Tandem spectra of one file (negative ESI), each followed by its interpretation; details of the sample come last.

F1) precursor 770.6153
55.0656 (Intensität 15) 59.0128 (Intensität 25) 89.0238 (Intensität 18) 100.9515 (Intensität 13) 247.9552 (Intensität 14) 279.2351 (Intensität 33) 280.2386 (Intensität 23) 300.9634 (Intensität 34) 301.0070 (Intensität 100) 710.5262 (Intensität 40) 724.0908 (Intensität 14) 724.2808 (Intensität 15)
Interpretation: Tentative composition C44H84NO9-. Much of the strong signal is not assigned to this ion. Eluted at 8.0 min. Collision energy 40.

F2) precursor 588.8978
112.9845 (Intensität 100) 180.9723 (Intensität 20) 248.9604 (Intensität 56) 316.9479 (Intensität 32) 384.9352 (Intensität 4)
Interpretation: Reads as inorganic or metal-containing ion. Estimated probability 0.80. Eluted at 8.0 min. Collision energy 40.

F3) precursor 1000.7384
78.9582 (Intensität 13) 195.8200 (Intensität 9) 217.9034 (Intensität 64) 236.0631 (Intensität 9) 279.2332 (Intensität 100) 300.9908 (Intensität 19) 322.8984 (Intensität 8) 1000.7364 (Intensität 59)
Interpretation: Tentative composition C59H103NO9P-. Eluted at 8.0 min. Collision energy 40.

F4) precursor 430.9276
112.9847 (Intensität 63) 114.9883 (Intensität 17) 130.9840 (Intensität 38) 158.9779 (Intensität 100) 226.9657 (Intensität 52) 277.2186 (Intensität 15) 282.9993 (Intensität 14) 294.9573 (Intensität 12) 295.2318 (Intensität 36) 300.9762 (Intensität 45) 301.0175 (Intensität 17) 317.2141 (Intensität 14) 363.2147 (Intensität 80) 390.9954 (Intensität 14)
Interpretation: Reads as inorganic or metal-containing ion. A better scan would help confirm this. Estimated probability 0.78. The spectrum may be mixed. Eluted at 8.0 min. Collision energy 40.

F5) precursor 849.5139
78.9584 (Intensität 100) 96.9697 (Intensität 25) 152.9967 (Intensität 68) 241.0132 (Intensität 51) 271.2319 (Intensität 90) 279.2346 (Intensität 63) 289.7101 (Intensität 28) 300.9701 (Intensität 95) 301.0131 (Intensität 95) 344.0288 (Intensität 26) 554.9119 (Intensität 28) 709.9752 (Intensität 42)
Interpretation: A weak lead: PI 34:2;O, C43H79O14P, [M-H]-. Eluted at 8.0 min. Collision energy 40.

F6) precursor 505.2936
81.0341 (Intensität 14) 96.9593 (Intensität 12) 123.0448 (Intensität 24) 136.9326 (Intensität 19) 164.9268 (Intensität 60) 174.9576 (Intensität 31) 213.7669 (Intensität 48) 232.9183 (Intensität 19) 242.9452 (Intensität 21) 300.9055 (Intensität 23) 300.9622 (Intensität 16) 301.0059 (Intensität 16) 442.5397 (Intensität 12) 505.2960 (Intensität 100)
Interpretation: No formula scored well. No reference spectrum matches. The spectrum may be mixed. Eluted at 8.0 min. Collision energy 40.

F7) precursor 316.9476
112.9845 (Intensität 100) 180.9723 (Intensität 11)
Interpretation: Reads as salt cluster ion (C5HO6F6Na2-). Estimated probability 0.95. Eluted at 8.0 min. Collision energy 40.

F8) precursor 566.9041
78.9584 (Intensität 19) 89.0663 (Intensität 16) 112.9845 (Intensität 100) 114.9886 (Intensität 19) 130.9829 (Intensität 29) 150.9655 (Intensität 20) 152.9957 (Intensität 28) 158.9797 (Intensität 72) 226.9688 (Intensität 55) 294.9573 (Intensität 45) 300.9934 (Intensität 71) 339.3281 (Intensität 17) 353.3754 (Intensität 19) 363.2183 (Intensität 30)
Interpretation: Reads as inorganic or metal-containing ion. Estimated probability 0.80. The spectrum may be mixed. Eluted at 8.0 min. Collision energy 40.

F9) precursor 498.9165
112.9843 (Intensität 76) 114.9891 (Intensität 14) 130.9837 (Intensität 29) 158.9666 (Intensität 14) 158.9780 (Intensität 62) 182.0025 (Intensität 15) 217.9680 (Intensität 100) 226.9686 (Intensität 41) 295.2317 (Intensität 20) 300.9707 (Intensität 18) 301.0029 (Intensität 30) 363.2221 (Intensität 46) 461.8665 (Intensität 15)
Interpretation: Reads as inorganic or metal-containing ion. Estimated probability 0.65. The spectrum may be mixed. Eluted at 8.0 min. Collision energy 40.

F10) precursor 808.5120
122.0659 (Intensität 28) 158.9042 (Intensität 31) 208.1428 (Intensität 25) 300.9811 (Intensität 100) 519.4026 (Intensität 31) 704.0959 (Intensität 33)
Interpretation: Tentative composition C42H76NNaO10P-. This ion alone may not settle the call. The spectrum may be mixed. Eluted at 8.0 min. Collision energy 40.

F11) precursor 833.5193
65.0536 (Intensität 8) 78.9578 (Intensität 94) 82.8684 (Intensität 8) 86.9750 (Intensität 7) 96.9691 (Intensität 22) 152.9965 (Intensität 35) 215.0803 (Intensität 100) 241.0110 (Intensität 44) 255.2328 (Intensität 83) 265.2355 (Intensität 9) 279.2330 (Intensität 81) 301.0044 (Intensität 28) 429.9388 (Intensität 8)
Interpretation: Ion formula C43H78O13P-; adduct and structure open. A better scan would help confirm this. Eluted at 8.0 min. Collision energy 40.

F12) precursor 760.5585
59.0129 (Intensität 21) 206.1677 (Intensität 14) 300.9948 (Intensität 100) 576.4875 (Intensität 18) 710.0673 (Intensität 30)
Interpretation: Tentative composition C41H78NO11-. This ion alone may not settle the call. Much of the strong signal is not assigned to this ion. Eluted at 8.0 min. Collision energy 40.

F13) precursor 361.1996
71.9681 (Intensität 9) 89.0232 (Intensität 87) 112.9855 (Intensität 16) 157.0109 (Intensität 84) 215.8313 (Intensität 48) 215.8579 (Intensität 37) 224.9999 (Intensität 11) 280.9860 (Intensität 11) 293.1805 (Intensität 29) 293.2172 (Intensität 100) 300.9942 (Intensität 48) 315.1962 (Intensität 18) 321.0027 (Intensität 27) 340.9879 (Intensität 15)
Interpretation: Ion formula C19H30NaO5-; adduct and structure open. This ion alone may not settle the call. Much of the strong signal is not assigned to this ion. The spectrum may be mixed. Eluted at 8.0 min. Collision energy 40.

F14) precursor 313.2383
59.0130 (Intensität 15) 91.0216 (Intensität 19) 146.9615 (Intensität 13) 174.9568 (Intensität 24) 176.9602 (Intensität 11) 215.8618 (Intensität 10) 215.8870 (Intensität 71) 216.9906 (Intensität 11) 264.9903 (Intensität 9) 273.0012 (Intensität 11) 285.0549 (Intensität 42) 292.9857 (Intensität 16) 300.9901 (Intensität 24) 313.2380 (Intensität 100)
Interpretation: Tentative composition C18H33O4-. Much of the strong signal is not assigned to this ion. The spectrum may be mixed. Eluted at 8.0 min. Collision energy 40.

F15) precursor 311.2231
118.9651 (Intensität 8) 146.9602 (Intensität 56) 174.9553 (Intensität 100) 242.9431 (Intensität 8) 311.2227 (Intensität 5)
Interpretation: Tentative composition C18H31O4-. This ion alone may not settle the call. Much of the strong signal is not assigned to this ion. The spectrum may be mixed. Eluted at 8.0 min. Collision energy 40.

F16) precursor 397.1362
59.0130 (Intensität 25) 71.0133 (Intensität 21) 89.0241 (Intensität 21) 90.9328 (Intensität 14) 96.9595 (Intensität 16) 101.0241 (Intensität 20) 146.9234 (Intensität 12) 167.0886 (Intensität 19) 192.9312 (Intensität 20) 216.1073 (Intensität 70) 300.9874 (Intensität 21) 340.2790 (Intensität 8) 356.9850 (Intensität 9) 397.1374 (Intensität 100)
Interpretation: No formula scored well. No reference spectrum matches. The spectrum may be mixed. Eluted at 8.0 min. Collision energy 40.

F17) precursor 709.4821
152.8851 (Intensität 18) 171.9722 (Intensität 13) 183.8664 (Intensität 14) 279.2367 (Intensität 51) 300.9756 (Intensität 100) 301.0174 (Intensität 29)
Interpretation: Tentative composition C40H70O8P-. This ion alone may not settle the call. Much of the strong signal is not assigned to this ion. Eluted at 8.0 min. Collision energy 40.

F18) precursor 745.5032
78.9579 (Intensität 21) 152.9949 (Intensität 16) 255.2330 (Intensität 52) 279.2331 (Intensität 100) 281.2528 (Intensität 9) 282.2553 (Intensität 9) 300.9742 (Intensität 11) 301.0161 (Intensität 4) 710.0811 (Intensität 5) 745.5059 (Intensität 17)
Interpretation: Ion formula C40H74O10P-; adduct and structure open. Eluted at 8.1 min. Collision energy 40.

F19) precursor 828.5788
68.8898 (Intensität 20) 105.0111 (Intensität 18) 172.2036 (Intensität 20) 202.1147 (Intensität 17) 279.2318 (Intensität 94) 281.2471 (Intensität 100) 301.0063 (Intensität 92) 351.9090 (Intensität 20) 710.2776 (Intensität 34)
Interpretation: A weak lead: PC 36:3, C44H82NO8P, [M+HCOO]-. Estimated probability 0.50. Eluted at 8.1 min. Collision energy 40.
Annotated peaks: 281.2471 = C18H33O2-; 279.2318 = C18H31O2-

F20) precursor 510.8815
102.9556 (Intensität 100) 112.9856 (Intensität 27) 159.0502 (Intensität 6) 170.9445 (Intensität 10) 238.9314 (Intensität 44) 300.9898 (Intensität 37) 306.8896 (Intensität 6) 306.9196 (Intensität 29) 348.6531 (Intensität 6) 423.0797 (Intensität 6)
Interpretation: Reads as inorganic or metal-containing ion. Estimated probability 0.80. Eluted at 8.1 min. Collision energy 40.

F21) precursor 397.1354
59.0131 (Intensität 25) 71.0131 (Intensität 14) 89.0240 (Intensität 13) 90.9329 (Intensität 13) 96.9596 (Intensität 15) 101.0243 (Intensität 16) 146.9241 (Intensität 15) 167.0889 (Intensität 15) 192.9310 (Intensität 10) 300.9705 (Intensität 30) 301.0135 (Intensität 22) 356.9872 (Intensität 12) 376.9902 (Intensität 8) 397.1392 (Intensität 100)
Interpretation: No formula scored well. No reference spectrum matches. The spectrum may be mixed. Eluted at 8.1 min. Collision energy 40.

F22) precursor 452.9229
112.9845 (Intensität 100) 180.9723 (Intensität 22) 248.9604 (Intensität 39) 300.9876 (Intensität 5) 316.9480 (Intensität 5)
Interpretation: Reads as inorganic or metal-containing ion. Estimated probability 0.80. Eluted at 8.1 min. Collision energy 40.

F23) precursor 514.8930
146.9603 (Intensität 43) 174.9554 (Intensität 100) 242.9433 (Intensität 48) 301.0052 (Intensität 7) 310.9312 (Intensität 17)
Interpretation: Reads as inorganic or metal-containing ion. A better scan would help confirm this. Estimated probability 0.78. Eluted at 8.1 min. Collision energy 40.

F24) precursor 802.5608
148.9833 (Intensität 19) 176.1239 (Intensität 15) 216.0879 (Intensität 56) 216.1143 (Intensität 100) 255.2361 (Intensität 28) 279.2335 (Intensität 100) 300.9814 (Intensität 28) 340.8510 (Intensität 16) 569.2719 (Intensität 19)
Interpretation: Ion formula C43H81NO10P-; adduct and structure open. Eluted at 8.1 min. Collision energy 40.

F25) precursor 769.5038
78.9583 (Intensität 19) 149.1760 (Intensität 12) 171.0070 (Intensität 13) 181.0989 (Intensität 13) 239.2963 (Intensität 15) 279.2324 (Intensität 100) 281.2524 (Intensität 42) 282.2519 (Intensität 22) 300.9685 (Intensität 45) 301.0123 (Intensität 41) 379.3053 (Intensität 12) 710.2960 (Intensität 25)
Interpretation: Tentative composition C42H74O10P-. Eluted at 8.1 min. Collision energy 40.

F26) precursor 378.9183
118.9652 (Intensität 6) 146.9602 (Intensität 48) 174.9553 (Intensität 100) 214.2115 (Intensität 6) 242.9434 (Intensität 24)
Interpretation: Reads as inorganic or metal-containing ion. Estimated probability 0.80. Eluted at 8.1 min. Collision energy 40.

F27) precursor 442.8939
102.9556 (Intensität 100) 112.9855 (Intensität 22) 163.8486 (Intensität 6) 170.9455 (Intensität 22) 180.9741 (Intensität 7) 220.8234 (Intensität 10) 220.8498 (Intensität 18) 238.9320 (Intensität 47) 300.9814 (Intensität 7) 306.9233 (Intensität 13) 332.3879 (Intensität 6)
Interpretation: Reads as inorganic or metal-containing ion. Estimated probability 0.80. Eluted at 8.1 min. Collision energy 40.

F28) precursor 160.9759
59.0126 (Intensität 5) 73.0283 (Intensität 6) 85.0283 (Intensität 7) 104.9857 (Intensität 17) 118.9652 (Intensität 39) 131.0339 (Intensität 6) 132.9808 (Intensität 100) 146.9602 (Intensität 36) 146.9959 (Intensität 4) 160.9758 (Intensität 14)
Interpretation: Neutral losses: CO to 132.9808, C2H2O to 118.9652. No formula scored well. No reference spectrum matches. Eluted at 8.1 min. Collision energy 40.

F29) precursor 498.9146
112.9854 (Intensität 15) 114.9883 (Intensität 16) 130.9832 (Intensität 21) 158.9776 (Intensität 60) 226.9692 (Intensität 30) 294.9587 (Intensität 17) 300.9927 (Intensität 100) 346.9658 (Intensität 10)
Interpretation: Reads as inorganic or metal-containing ion. Estimated probability 0.80. The spectrum may be mixed. Eluted at 8.1 min. Collision energy 40.

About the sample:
Organism: Triticum aestivum
Mass spectrometer: Thermo Q Exactive HF-X Orbitrap
Sample metadata: material: grain; extract: 80% methanol; method: negative polarity, C18; strain: Zhengmai 7698; chromatography: Reversed phase; Thermo Hypersil GOLD C18 (100 x 2.1mm, 1.9um); sample source: wheat grains
Project: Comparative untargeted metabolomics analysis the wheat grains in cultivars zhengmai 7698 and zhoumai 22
